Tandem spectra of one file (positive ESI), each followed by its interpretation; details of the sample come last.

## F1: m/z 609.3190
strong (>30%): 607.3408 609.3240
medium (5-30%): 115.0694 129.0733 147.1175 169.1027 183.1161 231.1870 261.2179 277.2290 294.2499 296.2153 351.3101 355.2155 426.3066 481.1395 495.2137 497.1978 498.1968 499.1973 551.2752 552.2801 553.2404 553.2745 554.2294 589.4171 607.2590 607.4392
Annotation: Fragments with one fitting formula: 147.1175 C11H15+. Retention 8.0 min.

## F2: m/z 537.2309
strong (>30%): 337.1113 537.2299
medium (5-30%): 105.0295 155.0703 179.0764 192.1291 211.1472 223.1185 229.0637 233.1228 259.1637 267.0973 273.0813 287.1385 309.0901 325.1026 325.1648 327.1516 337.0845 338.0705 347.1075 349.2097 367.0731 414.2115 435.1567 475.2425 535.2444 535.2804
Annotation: C25H38NaO11+; most likely C25H38O11 as [M+Na]+. No structure assigned. Another ion of the same compound would help confirm this. (p = 0.72). Retention 3.3 min.

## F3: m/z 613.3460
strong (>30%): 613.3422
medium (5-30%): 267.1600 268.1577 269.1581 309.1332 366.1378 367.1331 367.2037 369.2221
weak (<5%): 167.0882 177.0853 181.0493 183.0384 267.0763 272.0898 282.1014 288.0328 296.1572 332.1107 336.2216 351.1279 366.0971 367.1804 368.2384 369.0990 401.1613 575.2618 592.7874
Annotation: The ion is C26H54NaO14+. Another ion of the same compound would help confirm this. Retention 2.9 min.

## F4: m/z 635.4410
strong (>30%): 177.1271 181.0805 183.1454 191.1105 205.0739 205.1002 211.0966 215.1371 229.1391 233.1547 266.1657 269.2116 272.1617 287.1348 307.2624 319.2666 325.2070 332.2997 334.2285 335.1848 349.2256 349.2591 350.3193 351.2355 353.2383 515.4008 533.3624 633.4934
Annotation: Ion formula probably C35H64NaO8+. Another ion of the same compound would help confirm this. (p = 0.69). Retention 9.0 min.

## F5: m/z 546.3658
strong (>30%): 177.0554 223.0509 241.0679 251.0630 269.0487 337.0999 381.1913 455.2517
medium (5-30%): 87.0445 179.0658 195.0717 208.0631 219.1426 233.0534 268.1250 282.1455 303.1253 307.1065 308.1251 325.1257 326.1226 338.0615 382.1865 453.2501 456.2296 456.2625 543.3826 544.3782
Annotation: Ion formula probably C28H52NO9+. Another ion of the same compound would help confirm this. Some main peaks are unassigned, so the spectrum may be mixed. Retention 7.6 min.

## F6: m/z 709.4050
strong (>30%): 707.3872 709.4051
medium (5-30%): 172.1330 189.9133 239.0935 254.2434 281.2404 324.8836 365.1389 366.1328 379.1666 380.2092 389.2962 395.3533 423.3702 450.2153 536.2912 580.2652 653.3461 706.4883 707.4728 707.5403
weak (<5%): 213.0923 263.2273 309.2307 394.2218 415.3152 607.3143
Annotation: Precursor loses C4H8 to 653.3461. Ion formula probably C41H53N6O5+. (p = 0.52). Retention 8.5 min.

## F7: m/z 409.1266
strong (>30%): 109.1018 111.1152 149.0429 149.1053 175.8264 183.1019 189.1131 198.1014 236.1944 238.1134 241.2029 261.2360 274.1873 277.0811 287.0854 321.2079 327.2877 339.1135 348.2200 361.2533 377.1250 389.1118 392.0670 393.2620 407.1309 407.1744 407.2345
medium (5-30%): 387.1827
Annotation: Fragments with one fitting formula: 111.1152 C8H15+, 109.1018 C8H13+. Retention 5.8 min.

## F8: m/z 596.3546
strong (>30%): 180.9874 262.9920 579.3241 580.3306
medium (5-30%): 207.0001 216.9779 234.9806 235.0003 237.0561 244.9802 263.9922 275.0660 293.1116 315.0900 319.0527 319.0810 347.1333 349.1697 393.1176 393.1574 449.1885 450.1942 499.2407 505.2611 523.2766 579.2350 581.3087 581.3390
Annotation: Ion formula probably C28H55NO10P+. Retention 7.5 min.

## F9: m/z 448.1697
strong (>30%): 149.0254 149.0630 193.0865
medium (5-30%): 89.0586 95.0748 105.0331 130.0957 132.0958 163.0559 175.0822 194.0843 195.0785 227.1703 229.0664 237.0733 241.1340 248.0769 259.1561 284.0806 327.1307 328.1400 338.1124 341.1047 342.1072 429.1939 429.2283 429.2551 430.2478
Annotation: Ion formula probably C23H27O9+. What was isolated is the M+1 isotope of that ion. Retention 4.6 min.

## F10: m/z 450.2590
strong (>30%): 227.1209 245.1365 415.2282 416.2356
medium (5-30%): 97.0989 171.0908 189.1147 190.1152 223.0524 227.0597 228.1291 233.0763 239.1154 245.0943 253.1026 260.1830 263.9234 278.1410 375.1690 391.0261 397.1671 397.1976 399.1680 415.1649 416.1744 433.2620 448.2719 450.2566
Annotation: Ion formula probably C23H41KNO5+. Another ion of the same compound would help confirm this. (p = 0.61). Retention 4.3 min.

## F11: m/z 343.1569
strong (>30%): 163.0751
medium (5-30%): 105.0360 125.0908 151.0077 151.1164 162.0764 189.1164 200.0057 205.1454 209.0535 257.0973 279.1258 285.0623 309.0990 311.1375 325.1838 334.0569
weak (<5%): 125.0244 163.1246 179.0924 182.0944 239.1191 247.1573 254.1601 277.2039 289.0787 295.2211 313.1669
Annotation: [M+H]+ of C20H22O5; a weak lead is Di(propylene glycol) dibenzoate, CC(COCC(C)OC(=O)c1ccccc1)OC(=O)c1ccccc1 or something close to it. A better scan would help confirm this. (p = 0.70). Retention 4.8 min.
Candidates for C20H22O5 [M+H]+, with the chance of each: Di(propylene glycol) dibenzoate, CC(COCC(C)OC(=O)c1ccccc1)OC(=O)c1ccccc1, p=0.47 | 3-(3-benzoyloxypropoxy)propyl benzoate, O=C(OCCCOCCCOC(=O)c1ccccc1)c1ccccc1, p=0.07 | 2-(2-benzoyloxypropoxy)propyl benzoate, CC(COC(=O)c1ccccc1)OCC(C)OC(=O)c1ccccc1, p=0.06 | not listed, p=0.40

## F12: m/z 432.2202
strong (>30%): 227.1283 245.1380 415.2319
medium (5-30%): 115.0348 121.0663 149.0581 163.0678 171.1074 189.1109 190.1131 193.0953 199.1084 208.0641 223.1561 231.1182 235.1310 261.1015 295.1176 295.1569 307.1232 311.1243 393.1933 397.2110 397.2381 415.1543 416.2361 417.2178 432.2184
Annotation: Ion formula probably C20H34NO9+. Another ion of the same compound would help confirm this. (p = 0.67). Retention 4.3 min.

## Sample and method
Organism or sample type: Homo sapiens
Mass spectrometer: maXis
This injection: extract: 80% methanol; method: reverse phase C18, positive ESI, maXis II; clinical group: deceased; material: skin swab; treatment: decomposition of donor body outdoors
Study: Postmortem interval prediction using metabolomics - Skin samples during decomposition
